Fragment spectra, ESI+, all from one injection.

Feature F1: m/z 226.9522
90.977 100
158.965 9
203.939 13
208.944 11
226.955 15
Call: Reads as inorganic or metal-containing ion. Retention 1.1 min.

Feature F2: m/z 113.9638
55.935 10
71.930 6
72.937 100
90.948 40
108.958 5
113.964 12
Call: Reads as inorganic or metal-containing ion. Retention 1.1 min.

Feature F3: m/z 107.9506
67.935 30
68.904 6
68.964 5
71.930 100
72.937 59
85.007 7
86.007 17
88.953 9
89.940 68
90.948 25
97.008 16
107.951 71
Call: Reads as inorganic or metal-containing ion. Retention 1.1 min.

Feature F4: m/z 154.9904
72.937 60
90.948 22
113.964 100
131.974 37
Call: Reads as inorganic or metal-containing ion. Retention 1.1 min.

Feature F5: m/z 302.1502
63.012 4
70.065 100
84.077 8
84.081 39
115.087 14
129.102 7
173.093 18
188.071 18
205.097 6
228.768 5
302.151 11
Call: [M+H]+ of C16H19N3O3; a weak lead is prolyltryptophan, O=C(O)C(Cc1c[nH]c2ccccc12)NC(=O)C1CCCN1 or something close to it. Retention 1.2 min.
Peaks: m/z 302.151 C16H20N3O3+ (precursor); m/z 205.097 C11H13N2O2+ (loss of C5H7NO); m/z 188.071 C11H10NO2+; m/z 173.093 C7H13N2O3+; m/z 129.102 C6H13N2O+; m/z 115.087 C5H11N2O+; m/z 84.081 C5H10N+; m/z 70.065 C4H8N+
Possible structures for C16H19N3O3 [M+H]+ (probability): prolyltryptophan, O=C(O)C(Cc1c[nH]c2ccccc12)NC(=O)C1CCCN1, p=0.64; something else, p=0.36

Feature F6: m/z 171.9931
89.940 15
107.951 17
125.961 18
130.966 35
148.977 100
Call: Reads as inorganic or metal-containing ion. Retention 1.2 min.

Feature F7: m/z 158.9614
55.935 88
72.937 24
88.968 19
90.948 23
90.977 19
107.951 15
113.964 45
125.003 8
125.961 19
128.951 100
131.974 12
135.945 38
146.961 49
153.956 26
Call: Reads as inorganic or metal-containing ion. Retention 1.3 min.

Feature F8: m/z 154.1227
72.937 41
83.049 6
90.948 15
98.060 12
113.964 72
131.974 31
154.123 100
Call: Composition C9H16NO+; not identified further. Much of the strong signal is not assigned to this ion. Retention 1.3 min.

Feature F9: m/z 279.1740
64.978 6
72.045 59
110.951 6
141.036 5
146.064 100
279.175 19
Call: Formula candidates: C12H27N2O3S+ (score 0.54, explains 71%). The first would be C12H26N2O3S as [M+H]+. Under C12H27N2O3S+: assigned ions: 146.064 C6H12NOS+, 72.045 C3H6NO+. Retention 1.3 min.

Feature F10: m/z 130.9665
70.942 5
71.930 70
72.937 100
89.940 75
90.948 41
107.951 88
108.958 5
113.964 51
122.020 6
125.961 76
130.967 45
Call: Reads as inorganic or metal-containing ion. Retention 1.6 min.

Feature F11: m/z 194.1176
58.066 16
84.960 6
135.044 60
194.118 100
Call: [M]+ of C11H16NO2; best candidate, uncertain: (4-carboxyphenyl)methyl-trimethylazanium, C[N+](C)(C)Cc1ccc(C(=O)O)cc1. Retention 1.6 min.
Peaks: m/z 194.118 C11H16NO2+ (precursor); m/z 135.044 C8H7O2+ (loss of C3H9N); m/z 58.066 C3H8N+
Possible structures for C11H16NO2 [M]+ (probability): (4-carboxyphenyl)methyl-trimethylazanium, C[N+](C)(C)Cc1ccc(C(=O)O)cc1, p=0.57; (3-carboxyphenyl)methyl-trimethylazanium, C[N+](C)(C)Cc1cccc(C(=O)O)c1, p=0.06; something else, p=0.37

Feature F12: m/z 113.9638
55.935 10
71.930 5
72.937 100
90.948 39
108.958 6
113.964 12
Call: Reads as inorganic or metal-containing ion. Retention 1.6 min.

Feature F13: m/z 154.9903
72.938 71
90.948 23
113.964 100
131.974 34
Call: Reads as inorganic or metal-containing ion. Retention 1.6 min.

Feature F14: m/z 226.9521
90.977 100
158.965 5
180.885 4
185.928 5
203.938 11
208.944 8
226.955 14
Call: Reads as inorganic or metal-containing ion. Retention 1.7 min.

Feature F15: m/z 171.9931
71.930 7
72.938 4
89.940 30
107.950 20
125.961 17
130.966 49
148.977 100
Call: Reads as inorganic or metal-containing ion. Retention 1.7 min.

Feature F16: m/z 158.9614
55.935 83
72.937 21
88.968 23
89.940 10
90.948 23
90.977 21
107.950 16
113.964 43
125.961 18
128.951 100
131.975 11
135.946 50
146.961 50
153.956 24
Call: Reads as inorganic or metal-containing ion. Retention 1.8 min.

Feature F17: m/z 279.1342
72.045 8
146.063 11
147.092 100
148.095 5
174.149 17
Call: [M+H]+ of C14H18N2O4; best candidate, uncertain: alpha-ribazole, Cc1cc2ncn(C3OC(CO)C(O)C3O)c2cc1C. Retention 1.9 min.
Peaks: m/z 147.092 C9H11N2+; m/z 72.045 C3H6NO+
Possible structures for C14H18N2O4 [M+H]+ (probability): alpha-ribazole, Cc1cc2ncn(C3OC(CO)C(O)C3O)c2cc1C, p=0.51; something else, p=0.49

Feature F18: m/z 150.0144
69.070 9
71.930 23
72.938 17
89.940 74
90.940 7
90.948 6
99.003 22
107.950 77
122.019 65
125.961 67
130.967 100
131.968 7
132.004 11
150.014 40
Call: Reads as inorganic or metal-containing ion. Retention 2.0 min.

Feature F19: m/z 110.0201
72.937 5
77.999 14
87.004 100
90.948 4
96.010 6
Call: Likely magnesium adduct ion: MgC2H4N3O+. A better scan would help confirm this. Retention 2.0 min.

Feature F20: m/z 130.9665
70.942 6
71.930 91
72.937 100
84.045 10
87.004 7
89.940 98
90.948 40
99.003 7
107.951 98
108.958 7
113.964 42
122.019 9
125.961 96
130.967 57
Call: Reads as inorganic or metal-containing ion. Retention 2.1 min.

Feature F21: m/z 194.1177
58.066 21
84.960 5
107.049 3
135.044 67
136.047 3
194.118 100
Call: [M]+ of C11H16NO2; best candidate, uncertain: (4-carboxyphenyl)methyl-trimethylazanium, C[N+](C)(C)Cc1ccc(C(=O)O)cc1. Retention 2.1 min.
Peaks: m/z 194.118 C11H16NO2+ (precursor); m/z 135.044 C8H7O2+ (loss of C3H9N); m/z 107.049 C7H7O+ (loss of C4H9NO); m/z 58.066 C3H8N+
Possible structures for C11H16NO2 [M]+ (probability): (4-carboxyphenyl)methyl-trimethylazanium, C[N+](C)(C)Cc1ccc(C(=O)O)cc1, p=0.57; (3-carboxyphenyl)methyl-trimethylazanium, C[N+](C)(C)Cc1cccc(C(=O)O)c1, p=0.06; something else, p=0.37

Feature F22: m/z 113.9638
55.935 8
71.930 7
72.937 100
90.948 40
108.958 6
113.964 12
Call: Reads as inorganic or metal-containing ion. Retention 2.1 min.

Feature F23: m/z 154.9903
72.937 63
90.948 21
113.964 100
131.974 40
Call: Reads as inorganic or metal-containing ion. Retention 2.2 min.

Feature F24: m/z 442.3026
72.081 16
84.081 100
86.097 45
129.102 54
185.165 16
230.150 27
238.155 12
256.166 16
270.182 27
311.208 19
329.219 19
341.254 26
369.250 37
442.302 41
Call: Low-mass fragments fit 129.102 C6H13N2O+, 86.097 C5H12N+, 84.081 C5H10N+, 72.081 C4H10N+. Commonly read as 86.097 (leucine or isoleucine immonium), 84.081 (lysine or pipecolate immonium), though other structures fit. Formula candidates: C21H40N5O5+ (score 0.46, explains 94%). Retention 2.2 min.

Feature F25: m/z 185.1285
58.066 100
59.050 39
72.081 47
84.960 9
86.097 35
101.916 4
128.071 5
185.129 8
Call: Ion C9H17N2O2+, likely [M+H]+ of C9H16N2O2; structure open. Retention 2.2 min.
Peaks: m/z 185.129 C9H17N2O2+ (precursor); m/z 128.071 C6H10NO2+ (loss of C3H7N); m/z 86.097 C5H12N+ (loss of C4H5NO2); m/z 72.081 C4H10N+; m/z 59.050 C3H7O+; m/z 58.066 C3H8N+
Possible structures for C9H16N2O2 [M+H]+ (probability): 3,3-dimethyl-6-propan-2-ylpiperazine-2,5-dione, CC(C)C1NC(=O)C(C)(C)NC1=O, p=0.17; something else, p=0.83

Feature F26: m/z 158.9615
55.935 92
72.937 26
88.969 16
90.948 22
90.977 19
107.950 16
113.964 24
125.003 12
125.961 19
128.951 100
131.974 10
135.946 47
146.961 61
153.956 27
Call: Reads as inorganic or metal-containing ion. Retention 2.3 min.

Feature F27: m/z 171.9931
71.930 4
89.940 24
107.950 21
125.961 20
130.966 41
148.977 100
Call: Reads as inorganic or metal-containing ion. Retention 2.3 min.

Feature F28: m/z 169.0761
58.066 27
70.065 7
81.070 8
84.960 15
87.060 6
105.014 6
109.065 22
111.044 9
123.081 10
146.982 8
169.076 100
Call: Tentative composition C11H9N2+. Retention 2.4 min.

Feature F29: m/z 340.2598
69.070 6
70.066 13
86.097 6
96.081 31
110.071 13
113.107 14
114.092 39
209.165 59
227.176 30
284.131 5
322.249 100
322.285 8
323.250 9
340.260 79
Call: [M+H]+ of C18H33N3O3; a weak lead is O=C1CCCCCNC(=O)CCCCCNC(=O)CCCCCN1 or something close to it. Likely class: Lactams. Retention 2.4 min.
Peaks: m/z 340.260 C18H34N3O3+ (precursor); m/z 322.249 C18H32N3O2+ (loss of H2O); m/z 227.176 C12H23N2O2+; m/z 209.165 C12H21N2O+; m/z 114.092 C6H12NO+; m/z 113.107 C6H13N2+; m/z 110.071 C5H8N3+; m/z 96.081 C6H10N+; m/z 86.097 C5H12N+; m/z 70.066 C4H8N+; m/z 69.070 C5H9+
Possible structures for C18H33N3O3 [M+H]+ (probability): O=C1CCCCCNC(=O)CCCCCNC(=O)CCCCCN1, p=0.43; something else, p=0.57

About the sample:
Organism: Pseudomonas psychrophila
MS platform: Q Exactive
Study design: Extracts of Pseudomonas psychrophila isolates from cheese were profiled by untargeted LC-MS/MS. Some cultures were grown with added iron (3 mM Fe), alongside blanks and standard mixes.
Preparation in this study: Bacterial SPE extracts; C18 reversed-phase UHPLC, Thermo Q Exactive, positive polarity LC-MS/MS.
Method: C18 RP, positive, Q Exactive
Study: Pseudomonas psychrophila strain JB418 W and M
Tags: bacteria, cheese culture
